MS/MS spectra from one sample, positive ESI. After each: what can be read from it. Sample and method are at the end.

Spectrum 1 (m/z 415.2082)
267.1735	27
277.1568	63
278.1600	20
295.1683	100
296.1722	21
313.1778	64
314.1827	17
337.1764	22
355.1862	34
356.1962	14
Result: Probably not a sample metabolite as such: calcium adduct ion, CaC18H35N2O6+. Elutes at 5.8 min.

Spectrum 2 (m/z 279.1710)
149.0243	22
194.1049	5
195.1158	13 <C15H15+ (C5H8O lost)>
209.1294	14
223.1095	8 <C16H15O+ (C4H8 lost)>
223.1472	9 <C17H19+ (C3H4O lost)>
233.1308	13 <C18H17+ (C2H6O lost)>
237.1222	7
251.1795	10 <C19H23+ (CO lost)>
279.1737	100 <C20H23O+ (precursor)>
Result: Tentative composition C20H23O+. Possibly formed in the source. Elutes at 4.6 min.

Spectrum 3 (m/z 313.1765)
123.0796	5 <C8H11O+>
171.0786	4 <C12H11O+>
207.1142	4 <C16H15+>
211.1107	3 <C15H15O+>
225.1246	5 <C16H17O+ (C4H8O2 lost)>
267.1721	7 <C19H23O+ (CH2O2 lost)>
277.1559	3 <C20H21O+ (2 H2O lost)>
285.1822	4 <C19H25O2+ (CO lost)>
295.1669	11 <C20H23O2+ (H2O lost)>
313.1782	100 <C20H25O3+ (precursor)>
Result: Tentative composition C20H25O3+. A better scan would help confirm this. Elutes at 5.9 min.

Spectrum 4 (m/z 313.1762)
159.0781	7
171.0812	8 <C12H11O+>
173.0947	9 <C12H13O+>
211.1100	11 <C15H15O+>
249.1626	9 <C19H21+ (CH2O2 + H2O lost)>
267.1717	16 <C19H23O+ (CH2O2 lost)>
277.1521	10
295.1680	30 <C20H23O2+ (H2O lost)>
296.1762	13
313.1783	100 <C20H25O3+ (precursor)>
Result: Tentative composition C20H25O3+. A better scan would help confirm this. Elutes at 5.3 min.

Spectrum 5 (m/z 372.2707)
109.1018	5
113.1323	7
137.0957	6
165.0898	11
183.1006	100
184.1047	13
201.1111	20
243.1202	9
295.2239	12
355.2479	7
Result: Fragments with one fitting formula: 113.1323 C8H17+. Tentative formulas, best first: C20H38NO5+, score 0.31. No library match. Elutes at 6.2 min.

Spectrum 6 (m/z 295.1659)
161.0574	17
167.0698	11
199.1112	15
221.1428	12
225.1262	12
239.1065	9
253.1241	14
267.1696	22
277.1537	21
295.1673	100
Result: Tentative composition C20H23O2+. A better scan would help confirm this. Elutes at 6.1 min.

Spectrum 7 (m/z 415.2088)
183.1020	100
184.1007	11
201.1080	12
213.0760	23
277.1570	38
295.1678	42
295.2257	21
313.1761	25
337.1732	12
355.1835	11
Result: Tentative formulas, best first: C19H31N2O8+, score 0.10. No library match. Elutes at 6.3 min.

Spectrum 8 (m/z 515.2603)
83.0512	100
161.0950	36 <C11H13O+>
267.1725	65 <C19H23O+>
277.1564	27 <C20H21O+>
285.1833	23 <C19H25O2+>
295.1682	90 <C20H23O2+>
296.1716	22
313.1784	59 <C20H25O3+>
355.1894	27 <C22H27O4+>
515.2631	81 <C29H39O8+ (precursor)>
Result: Tentative composition C29H39O8+. Elutes at 3.9 min.

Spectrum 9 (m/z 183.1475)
72.0838	43
156.1374	100 <C9H18NO+ (HCN lost)>
157.1489	4
183.1478	37 <C10H19N2O+ (precursor)>
Result: C10H19N2O+; most likely C10H18N2O as [M+H]+. No structure assigned. A better scan would help confirm this. Elutes at 4.9 min.
Candidates, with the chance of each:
N-(1-cyano-2-methylpropyl)-3-methylbutanamide, CC(C)CC(=O)NC(C#N)C(C)C as [M+H]+: 0.07
Valrocemide, CCCC(CCC)C(=O)NCC(N)=O as [M+H-H2O]+: 0.04
N-(1-cyano-2-methylpropyl)-2,2-dimethylpropanamide, CC(C)C(C#N)NC(=O)C(C)(C)C as [M+H]+: 0.03
something else: 0.86

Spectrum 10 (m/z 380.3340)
89.0614	25
133.0857	27
151.0974	6 <C6H15O4+>
169.1958	6 <C12H25+>
177.1112	13
195.1221	50 <C8H19O5+>
196.1276	4
257.2453	6
363.3098	100 <C20H43O5+ (NH3 lost)>
364.3141	23
Result: Tentatively 3,6,9,12-Tetraoxatetracosan-1-ol, CCCCCCCCCCCCOCCOCCOCCOCCO or a related isomer (C20H42O5, [M+NH4]+). Class: Organooxygen compounds. Elutes at 5.6 min.
Candidates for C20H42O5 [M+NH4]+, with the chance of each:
3,6,9,12-Tetraoxatetracosan-1-ol, CCCCCCCCCCCCOCCOCCOCCOCCO: 0.59
something else: 0.41

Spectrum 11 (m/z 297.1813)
175.1124	17 <C12H15O+>
209.1297	23 <C16H17+ (C4H8O2 lost)>
213.1253	14 <C15H17O+ (C5H8O lost)>
227.1430	13 <C16H19O+ (C4H6O lost)>
239.1361	12
241.1240	26 <C16H17O2+ (C4H8 lost)>
255.1366	17 <C17H19O2+ (C3H6 lost)>
269.1924	17 <C19H25O+ (CO lost)>
279.1720	27 <C20H23O+ (H2O lost)>
297.1854	100 <C20H25O2+ (precursor)>
Result: Tentative composition C20H25O2+. A better scan would help confirm this. Elutes at 4.7 min.
Candidates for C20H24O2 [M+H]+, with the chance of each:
COc1ccc2c(c1)CCC1=C2CCC2(C)C(=O)CCCC12: 0.09
COc1ccc2c(c1)CCC1=C2CCC2(C)C(O)CC3CC132: 0.03
something else: 0.88

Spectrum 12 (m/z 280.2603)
95.0858	27 <C7H11+>
97.1034	23
109.1019	50 <C8H13+>
149.0243	42
149.1308	24 <C11H17+>
179.1796	26 <C13H23+>
245.2254	57 <C18H29+ (H2O + NH3 lost)>
263.2358	100 <C18H31O+ (NH3 lost)>
264.2388	32
280.2610	86 <C18H34NO+ (precursor)>
Result: Tentatively the lipid FA 18:2 amide (C18H33NO, [M+H]+). A better scan would help confirm this. Elutes at 5.9 min.

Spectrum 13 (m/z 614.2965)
149.0936	3
267.1741	8 <C19H23O+>
285.1818	4
295.1687	9 <C20H23O2+>
313.1784	11 <C20H25O3+>
437.1894	8
553.2772	100 <C32H41O8+ (CH3NO2 lost)>
554.2795	37
555.2812	7
614.2967	17 <C33H44NO10+ (precursor)>
Result: The ion is C33H44NO10+. A better scan would help confirm this. Elutes at 6.0 min.

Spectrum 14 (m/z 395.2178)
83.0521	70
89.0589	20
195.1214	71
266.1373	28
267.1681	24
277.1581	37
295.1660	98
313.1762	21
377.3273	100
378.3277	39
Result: Fragments with one fitting formula: 89.0589 C4H9O2+. No confident formula. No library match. Elutes at 5.7 min.

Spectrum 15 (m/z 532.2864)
83.0513	17
249.1630	31 <C19H21+>
267.1725	25 <C19H23O+>
277.1571	100 <C20H21O+>
278.1609	21
295.1676	78 <C20H23O2+>
296.1711	20
313.1798	15 <C20H25O3+>
337.1771	22 <C22H25O3+>
355.1886	38 <C22H27O4+>
Result: C29H42NO8+; most likely C29H38O8 as [M+NH4]+. No structure assigned. Elutes at 3.8 min.

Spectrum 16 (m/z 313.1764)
119.0868	100 <C9H11+>
149.0600	8 <C9H9O2+>
173.0941	11 <C12H13O+>
187.1134	10 <C13H15O+>
211.1027	12
212.1141	13
253.1194	12 <C17H17O2+ (C3H8O lost)>
267.1714	17 <C19H23O+ (CH2O2 lost)>
279.2278	11
295.1665	31 <C20H23O2+ (H2O lost)>
Result: Tentative composition C20H25O3+. A better scan would help confirm this. Elutes at 4.5 min.

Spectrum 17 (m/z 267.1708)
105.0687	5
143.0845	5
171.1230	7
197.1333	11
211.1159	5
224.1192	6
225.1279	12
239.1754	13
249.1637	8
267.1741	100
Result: Tentative composition C19H23O+. Possibly formed in the source. Elutes at 5.7 min.

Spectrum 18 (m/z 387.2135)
85.0655	16 <C5H9O+>
149.0985	25
177.0907	17 <C11H13O2+>
191.1036	15 <C10H16NaO2+>
197.0800	100
267.1692	20 <C17H24NaO+>
277.1533	14
295.1694	21
327.1909	22 <C19H28NaO3+ (C2H4O2 lost)>
387.2159	13 <C21H32NaO5+ (precursor)>
Result: Tentative composition C21H32NaO5+. Another ion of the same compound would help confirm this. Elutes at 4.1 min.

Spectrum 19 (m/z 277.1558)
105.0718	5
207.1170	4 <C16H15+ (C4H6O lost)>
221.0946	4 <C16H13O+ (C4H8 lost)>
233.1337	20 <C18H17+ (C2H4O lost)>
244.1299	5
248.1154	6
249.1601	9
250.1611	5
259.1469	10 <C20H19+ (H2O lost)>
277.1569	100 <C20H21O+ (precursor)>
Result: Tentative composition C20H21O+. Possibly formed in the source. Elutes at 5.7 min.

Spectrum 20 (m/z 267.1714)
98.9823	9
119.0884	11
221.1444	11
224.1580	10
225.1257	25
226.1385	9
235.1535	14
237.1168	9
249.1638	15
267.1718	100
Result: Tentative composition C19H23O+. A better scan would help confirm this. Elutes at 4.1 min.

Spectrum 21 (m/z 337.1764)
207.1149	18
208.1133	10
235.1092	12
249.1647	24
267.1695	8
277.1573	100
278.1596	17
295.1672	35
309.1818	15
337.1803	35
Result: Probably not a sample metabolite as such: calcium adduct ion, CaC13H31NO6+. Elutes at 5.8 min.

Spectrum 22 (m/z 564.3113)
83.0517	58
225.1283	16 <C16H17O+>
267.1712	41 <C19H23O+>
285.1837	23 <C19H25O2+>
295.1680	52 <C20H23O2+>
313.1782	64 <C20H25O3+>
373.1981	19 <C22H29O5+>
489.2466	25 <C27H37O8+ (C3H9NO lost)>
515.2650	100 <C29H39O8+ (CH7NO lost)>
516.2668	44
Result: C30H46NO9+; most likely C30H42O9 as [M+NH4]+. No structure assigned. Class: Prenol lipids. Elutes at 3.8 min.
Candidates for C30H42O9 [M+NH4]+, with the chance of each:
CC=C(C)C(=O)OC1C(C)=CC23OC2(CC(C)C3OC(C)=O)C(=O)C(C)C(OC(C)=O)C2C(C1OC)C2(C)C: 0.15
CC=C(C)C(=O)OC1C(C)C(=O)C23CC(C)C(OC(C)=O)C2(C=C(C)C(OC(C)=O)C(OC)C2C1C2(C)C)O3 (in silico): 0.04
something else: 0.81

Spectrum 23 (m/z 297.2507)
150.0908	100 <C9H12NO+>
151.0936	12
168.1009	56 <C9H14NO2+>
169.1040	6
Result: C17H33N2O2+; most likely C17H29NO2 as [M+NH4]+. No structure assigned. Elutes at 6.3 min.

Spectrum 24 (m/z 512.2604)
121.0282	9 <C7H5O2+>
195.1159	5 <C15H15+>
209.1301	5 <C16H17+>
237.1286	6 <C17H17O+>
251.1787	12 <C19H23+>
269.1887	12 <C19H25O+>
279.1726	100 <C20H23O+>
280.1765	23
297.1840	44 <C20H25O2+>
298.1867	11
Result: Tentative composition C29H38NO7+. Elutes at 5.2 min.

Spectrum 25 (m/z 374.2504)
81.0724	3
97.0663	6 <C6H9O+>
125.0602	37 <C7H9O2+>
143.0702	45 <C7H11O3+>
185.0795	100 <C9H13O4+>
186.0849	14
195.0612	3
297.2017	9
Result: C19H36NO6+; most likely C19H32O6 as [M+NH4]+. No structure assigned. Elutes at 5.1 min.

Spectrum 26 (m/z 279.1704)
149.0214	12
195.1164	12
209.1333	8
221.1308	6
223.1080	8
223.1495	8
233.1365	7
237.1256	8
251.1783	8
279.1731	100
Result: Probably not a sample metabolite as such: calcium adduct ion, CaC11H29NO4+. Elutes at 5.0 min.

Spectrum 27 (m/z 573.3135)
237.1282	8 <C17H17O+>
267.1725	15
277.1575	19 <C20H21O+>
295.1668	100
296.1698	16
313.1777	35
325.1617	11
337.1828	13
355.1889	13
573.3134	12 <C31H45N2O8+ (precursor)>
Result: Tentative composition C31H45N2O8+. Another ion of the same compound would help confirm this. Elutes at 5.9 min.

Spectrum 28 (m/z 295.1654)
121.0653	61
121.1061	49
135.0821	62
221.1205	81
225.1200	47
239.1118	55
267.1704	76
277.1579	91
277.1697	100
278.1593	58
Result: Tentative composition C20H23O2+. A better scan would help confirm this. Elutes at 4.8 min.

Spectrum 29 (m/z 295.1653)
207.1148	8 <C16H15+ (C4H8O2 lost)>
209.1320	7 <C16H17+ (C4H6O2 lost)>
211.1118	8 <C15H15O+ (C5H8O lost)>
235.1158	7
239.1078	7 <C16H15O2+ (C4H8 lost)>
253.1165	7
259.1537	7
267.1751	15 <C19H23O+ (CO lost)>
277.1617	12
295.1680	100 <C20H23O2+ (precursor)>
Result: The ion is C20H23O2+. A better scan would help confirm this. Elutes at 4.4 min.

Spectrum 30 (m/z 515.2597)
237.1266	6 <C17H17O+>
267.1719	16 <C19H23O+>
277.1577	27 <C20H21O+>
295.1682	100 <C20H23O2+>
296.1705	20
313.1798	30 <C20H25O3+>
314.1804	7
337.1802	22 <C22H25O3+>
355.1897	21 <C22H27O4+>
395.2211	6 <C25H31O4+>
Result: C29H39O8+; most likely C29H38O8 as [M+H]+. No structure assigned. Elutes at 5.3 min.

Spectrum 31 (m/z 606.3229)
225.1289	28 <C16H17O+>
267.1730	93 <C19H23O+>
277.1558	29 <C20H21O+>
285.1848	62 <C19H25O2+>
295.1663	90 <C20H23O2+>
313.1782	100 <C20H25O3+>
314.1838	28
331.1878	29 <C20H27O4+>
529.2813	99 <C30H41O8+ (C2H7NO2 lost)>
530.2841	35
Result: Tentatively CC(=O)OC1C(C)=CC23OC2(CC(C)C3OC(C)=O)C(=O)C(C)C(OC(C)=O)C2C(C1OC(=O)C1(C)CC1C)C2(C)C or a related isomer (C32H44O10, [M+NH4]+). Elutes at 5.3 min.
Candidates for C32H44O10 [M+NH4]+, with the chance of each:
CC(=O)OC1C(C)=CC23OC2(CC(C)C3OC(C)=O)C(=O)C(C)C(OC(C)=O)C2C(C1OC(=O)C1(C)CC1C)C2(C)C: 0.31
CC(=O)OC1C(C)=CC23OC2(CC(C)C3OC(=O)C2(C)CC2C)C(=O)C(C)C(OC(C)=O)C2C(C1OC(C)=O)C2(C)C: 0.12
something else: 0.57

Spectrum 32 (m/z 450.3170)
133.0856	17
173.1317	63 <C13H17+>
174.1356	11
255.2101	100 <C19H27+>
256.2126	24
327.2315	45
328.2354	11
433.2949	59 <C26H41O5+ (NH3 lost)>
434.2993	17
450.3156	9 <C26H44NO5+ (precursor)>
Result: Tentatively CC(C)c1ccc2c(c1)CCC1C(C)(C(=O)OCCOCCOCCO)CCCC21C (C26H40O5, [M+NH4]+). Elutes at 5.0 min.
Candidates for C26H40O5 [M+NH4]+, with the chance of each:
CC(C)c1ccc2c(c1)CCC1C(C)(C(=O)OCCOCCOCCO)CCCC21C: 0.64
something else: 0.36

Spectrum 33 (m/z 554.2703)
105.0340	12 <C7H5O+>
237.1262	10 <C17H17O+>
267.1734	20 <C19H23O+>
277.1569	25 <C20H21O+>
295.1693	100 <C20H23O2+>
296.1710	20
313.1794	27 <C20H25O3+>
337.1789	18 <C22H25O3+>
355.1908	19 <C22H27O4+>
371.2248	7
Result: C31H40NO8+; most likely C31H36O8 as [M+NH4]+. No structure assigned. Class: Prenol lipids. Elutes at 5.4 min.

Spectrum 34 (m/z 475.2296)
161.0949	31 <C11H13O+>
267.1723	38 <C19H23O+>
279.1734	55 <C20H23O+>
285.1847	26 <C19H25O2+>
295.1683	71 <C20H23O2+>
313.1779	66 <C20H25O3+>
355.1902	29 <C22H27O4+>
373.1999	25 <C22H29O5+>
415.2102	20 <C24H31O6+ (C2H4O2 lost)>
475.2330	100 <C26H35O8+ (precursor)>
Result: Tentative composition C26H35O8+. A better scan would help confirm this. Elutes at 4.8 min.

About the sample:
Source given for the study: eudicotyledons
MS platform: Maxis II q-TOF
Preparation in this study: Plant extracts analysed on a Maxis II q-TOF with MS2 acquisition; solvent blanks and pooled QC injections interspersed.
Project: Various plant parts
Accession: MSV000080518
